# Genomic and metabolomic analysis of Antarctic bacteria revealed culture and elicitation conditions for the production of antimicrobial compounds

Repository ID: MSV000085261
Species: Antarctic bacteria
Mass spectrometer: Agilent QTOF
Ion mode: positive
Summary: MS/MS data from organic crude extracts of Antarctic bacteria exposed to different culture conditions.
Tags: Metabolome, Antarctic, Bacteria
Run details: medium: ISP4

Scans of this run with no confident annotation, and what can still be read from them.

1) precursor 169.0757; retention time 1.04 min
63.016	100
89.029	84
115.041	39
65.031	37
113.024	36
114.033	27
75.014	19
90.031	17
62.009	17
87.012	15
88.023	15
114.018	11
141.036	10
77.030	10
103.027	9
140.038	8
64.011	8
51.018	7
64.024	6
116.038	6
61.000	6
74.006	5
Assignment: The ion is C11H9N2+. A better scan would help confirm this. Some main peaks are unassigned, so the spectrum may be mixed.

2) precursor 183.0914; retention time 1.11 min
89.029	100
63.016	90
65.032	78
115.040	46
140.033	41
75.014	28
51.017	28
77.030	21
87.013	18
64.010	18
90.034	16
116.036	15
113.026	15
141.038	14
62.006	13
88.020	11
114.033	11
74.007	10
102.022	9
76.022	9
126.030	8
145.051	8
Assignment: Best ion formula, uncertain: C12H11N2+. A better scan would help confirm this. Some main peaks are unassigned, so the spectrum may be mixed.

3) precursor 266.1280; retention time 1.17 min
65.038	100	C5H5+
77.038	54	C6H5+
78.040	22
51.023	22	C4H3+
92.050	21	C6H6N+
66.041	9
141.050	6
167.072	4
154.062	4
68.996	4
91.050	4
189.120	3
115.053	3
231.105	3
Assignment: C16H16N3O+; most likely C16H15N3O as [M+H]+. No structure assigned.

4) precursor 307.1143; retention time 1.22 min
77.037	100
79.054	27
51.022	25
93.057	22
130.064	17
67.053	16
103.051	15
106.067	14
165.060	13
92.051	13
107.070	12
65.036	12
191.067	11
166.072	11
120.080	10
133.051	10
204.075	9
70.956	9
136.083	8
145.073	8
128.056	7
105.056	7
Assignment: By mass alone: 107.070 C4H11O3+. No confident formula. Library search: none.

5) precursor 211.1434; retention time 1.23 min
70.065	100	C4H8N+
68.048	42	C4H6N+
77.038	41	C6H5+
55.041	22
91.053	21	C7H7+
53.036	19
98.059	12	C5H8NO+
82.049	10
142.040	9
78.040	9
128.061	7
133.978	4
94.994	3
Assignment: C11H19N2O2+; most likely C11H18N2O2 as [M+H]+. No structure assigned.

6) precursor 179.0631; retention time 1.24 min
108.001	100
94.995	98	C5H3S+ (loss of C4H8N2)
68.979	98	C3HS+
65.038	65	C5H5+
92.978	64
69.986	56
51.022	51	C4H3+
136.020	42	C7H6NS+ (loss of C2H5N)
81.988	25
91.044	17
63.022	17	C5H3+
70.974	17
96.000	16
111.004	14
109.995	12
59.983	10
90.033	10	C6H4N+ (loss of C3H7NS)
75.018	9
67.971	9
65.013	9	C3HN2+
71.985	8
66.041	8
Assignment: Best ion formula, uncertain: C9H11N2S+.

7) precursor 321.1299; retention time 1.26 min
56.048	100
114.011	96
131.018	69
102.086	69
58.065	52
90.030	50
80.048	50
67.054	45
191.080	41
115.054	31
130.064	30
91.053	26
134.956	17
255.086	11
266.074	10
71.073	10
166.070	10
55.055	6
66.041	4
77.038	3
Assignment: By mass alone: 58.065 C3H8N+, 56.048 C3H6N+, 55.055 C4H7+. No confident formula. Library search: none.

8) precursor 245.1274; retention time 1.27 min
70.065	100	C4H8N+
77.037	23	C6H5+
91.053	11	C7H7+
80.048	10	C5H6N+
103.052	10
68.046	9
71.070	8
65.038	7	C5H5+
97.072	6
51.022	5	C4H3+
81.043	5	C4H5N2+
57.020	5
69.055	4
92.050	4
145.077	3
90.046	3
67.039	3
172.119	3
Assignment: [M+H]+ of C14H16N2O2; a weak lead is cyclo(L-Phe-D-Pro), O=C1NC(Cc2ccccc2)C(=O)N2CCCC12 or something close to it.
Candidates for C14H16N2O2 [M+H]+, with the chance of each: 69% cyclo(L-Phe-D-Pro), O=C1NC(Cc2ccccc2)C(=O)N2CCCC12 | 31% something else

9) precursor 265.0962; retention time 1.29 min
140.049	100	C10H6N+
205.075	50	C14H9N2+ (loss of C2H4O2)
77.037	29	C6H5+
178.067	25
113.038	23	C9H5+
218.083	22
115.051	18	C4H7N2O2+
114.043	16
166.054	16
167.060	15	C11H7N2+ (loss of C5H6O2)
55.053	15	C4H7+
78.040	14
151.052	13
65.038	12	C5H5+
168.064	11
169.071	10
206.080	10
152.060	10
177.060	9
79.040	9
141.052	9
153.051	9
Assignment: C16H13N2O2+; most likely C16H12N2O2 as [M+H]+. No structure assigned.
Candidates for C16H12N2O2 [M+H]+, with the chance of each: 47% Perlolyrine, OCc1ccc(-c2nccc3c2[nH]c2ccccc23)o1 | 6% OCc1ccc(-c2nccc3[nH]c4ccccc4c23)o1 | 47% something else

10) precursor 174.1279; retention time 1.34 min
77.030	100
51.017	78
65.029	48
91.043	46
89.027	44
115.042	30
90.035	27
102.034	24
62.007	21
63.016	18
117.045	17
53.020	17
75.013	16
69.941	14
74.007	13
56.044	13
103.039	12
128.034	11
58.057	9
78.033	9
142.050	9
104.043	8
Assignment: Best ion formula, uncertain: C12H16N+. A better scan would help confirm this. Some main peaks are unassigned, so the spectrum may be mixed.

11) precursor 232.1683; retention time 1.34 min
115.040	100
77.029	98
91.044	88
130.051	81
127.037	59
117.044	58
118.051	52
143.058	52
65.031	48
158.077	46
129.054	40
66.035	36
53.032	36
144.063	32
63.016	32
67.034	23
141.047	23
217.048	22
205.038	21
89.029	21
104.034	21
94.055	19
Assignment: No confident formula. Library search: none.

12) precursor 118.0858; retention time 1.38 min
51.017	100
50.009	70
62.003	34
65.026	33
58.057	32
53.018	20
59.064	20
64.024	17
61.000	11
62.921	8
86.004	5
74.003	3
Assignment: The ion is C5H12NO2+. A better scan would help confirm this. Some main peaks are unassigned, so the spectrum may be mixed.

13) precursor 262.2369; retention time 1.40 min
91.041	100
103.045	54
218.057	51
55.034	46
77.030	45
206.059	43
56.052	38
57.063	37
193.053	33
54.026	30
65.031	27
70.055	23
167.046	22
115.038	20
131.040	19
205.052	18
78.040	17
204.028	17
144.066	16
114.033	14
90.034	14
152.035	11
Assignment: Best ion formula, uncertain: C14H32NO3+. A better scan would help confirm this. Some main peaks are unassigned, so the spectrum may be mixed.

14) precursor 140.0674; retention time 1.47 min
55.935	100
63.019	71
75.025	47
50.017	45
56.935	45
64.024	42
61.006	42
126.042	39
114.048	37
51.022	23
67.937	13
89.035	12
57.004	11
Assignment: The ion is C5H11NNaO2+. Another ion of the same compound would help confirm this. Some main peaks are unassigned, so the spectrum may be mixed.

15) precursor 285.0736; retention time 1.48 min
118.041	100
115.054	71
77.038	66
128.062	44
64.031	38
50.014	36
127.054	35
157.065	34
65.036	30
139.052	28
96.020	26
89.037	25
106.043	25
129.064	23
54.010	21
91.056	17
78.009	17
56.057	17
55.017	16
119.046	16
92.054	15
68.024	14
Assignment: By mass alone: 55.017 C3H3O+. No confident formula. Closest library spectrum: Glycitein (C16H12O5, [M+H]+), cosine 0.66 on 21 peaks; too weak to name it.

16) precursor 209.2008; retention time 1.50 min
55.054	100	C4H7+
56.963	13
77.034	11
140.045	9
84.089	9
67.052	8
167.069	7
152.060	5
56.058	5
65.039	4	C5H5+
75.021	4
Assignment: The ion is C13H25N2+. A better scan would help confirm this.

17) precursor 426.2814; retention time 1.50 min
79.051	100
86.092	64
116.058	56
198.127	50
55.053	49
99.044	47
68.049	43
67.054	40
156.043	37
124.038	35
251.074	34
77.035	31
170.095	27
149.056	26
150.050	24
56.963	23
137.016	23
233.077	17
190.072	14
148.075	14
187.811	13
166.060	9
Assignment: By mass alone: 68.049 C4H6N+, 67.054 C5H7+, 55.053 C4H7+. No confident formula. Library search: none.

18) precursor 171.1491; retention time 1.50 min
55.054	100	C4H7+
55.030	38	C2H3N2+
128.057	31
65.036	29
115.072	17
56.011	16
77.043	14
91.053	9	C7H7+ (loss of C2H12N2O)
56.040	6
67.059	4
Assignment: C9H19N2O+; most likely C9H18N2O as [M+H]+. No structure assigned. A better scan would help confirm this.

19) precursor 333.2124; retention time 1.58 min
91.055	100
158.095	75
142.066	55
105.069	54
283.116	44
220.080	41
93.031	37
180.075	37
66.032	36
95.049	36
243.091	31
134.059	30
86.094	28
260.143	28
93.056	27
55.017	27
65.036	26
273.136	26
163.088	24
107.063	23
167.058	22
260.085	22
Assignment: By mass alone: 91.055 C7H7+, 55.017 C3H3O+. No confident formula. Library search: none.

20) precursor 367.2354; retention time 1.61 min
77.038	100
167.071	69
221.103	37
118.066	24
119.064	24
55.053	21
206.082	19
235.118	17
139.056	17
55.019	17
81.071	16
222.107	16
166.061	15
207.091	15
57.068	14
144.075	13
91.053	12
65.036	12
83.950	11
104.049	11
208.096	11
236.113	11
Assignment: By mass alone: 144.075 C5H10N3O2+, 81.071 C6H9+, 55.053 C4H7+, 55.019 C3H3O+. No confident formula. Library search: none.

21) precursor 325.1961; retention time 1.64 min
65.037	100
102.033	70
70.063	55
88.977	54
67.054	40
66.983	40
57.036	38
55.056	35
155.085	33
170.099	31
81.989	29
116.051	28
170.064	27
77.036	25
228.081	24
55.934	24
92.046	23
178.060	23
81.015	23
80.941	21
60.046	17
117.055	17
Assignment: By mass alone: 155.085 C12H11+, 70.063 C4H8N+. No confident formula. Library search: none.

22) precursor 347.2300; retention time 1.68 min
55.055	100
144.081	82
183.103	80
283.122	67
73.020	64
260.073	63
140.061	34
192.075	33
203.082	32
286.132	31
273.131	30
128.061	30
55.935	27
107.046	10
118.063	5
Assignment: By mass alone: 144.081 C10H10N+, 55.055 C4H7+. Candidate ion formulas, none certain: C20H31N2O3+ 0.08. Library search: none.
